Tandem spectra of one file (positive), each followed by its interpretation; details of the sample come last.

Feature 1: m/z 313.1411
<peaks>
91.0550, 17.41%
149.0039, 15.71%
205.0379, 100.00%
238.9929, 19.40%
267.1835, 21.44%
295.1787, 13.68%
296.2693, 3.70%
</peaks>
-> The ion is C19H21O4+. A better scan would help confirm this. Much of the strong signal is not assigned to this ion. tR 13.5 min.

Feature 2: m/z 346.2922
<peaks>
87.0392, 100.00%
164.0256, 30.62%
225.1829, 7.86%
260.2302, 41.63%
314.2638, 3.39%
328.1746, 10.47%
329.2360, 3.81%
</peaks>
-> The ion is C19H40NO4+. A better scan would help confirm this. Much of the strong signal is not assigned to this ion. tR 13.3 min.

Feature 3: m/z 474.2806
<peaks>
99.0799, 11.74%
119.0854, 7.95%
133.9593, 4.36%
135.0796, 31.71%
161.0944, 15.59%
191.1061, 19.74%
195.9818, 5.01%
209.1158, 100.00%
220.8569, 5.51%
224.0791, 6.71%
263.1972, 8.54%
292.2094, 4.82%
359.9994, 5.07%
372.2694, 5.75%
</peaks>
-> Ion C27H40NO6+, likely [M+NH4]+ of C27H36O6; structure open. Likely class: Benzene and substituted derivatives. (p = 0.85). tR 13.2 min.
Peaks:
  99.0799 C6H11O+
  119.0854 C9H11+
  135.0796 C9H11O+
  161.0944 C11H13O+
  191.1061 C12H15O2+
  209.1158 C12H17O3+
  292.2094 C14H30NO5+

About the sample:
Source: Homo sapiens
Acquired on: LTQ Orbitrap Velos
Preparation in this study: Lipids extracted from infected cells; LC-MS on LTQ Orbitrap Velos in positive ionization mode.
Treatment: icSARS-CoV delta ORF6 mutant infection
Time: 12 h post-infection
Dose: MOI 5
Strain: 2B4
Material: cells
Method: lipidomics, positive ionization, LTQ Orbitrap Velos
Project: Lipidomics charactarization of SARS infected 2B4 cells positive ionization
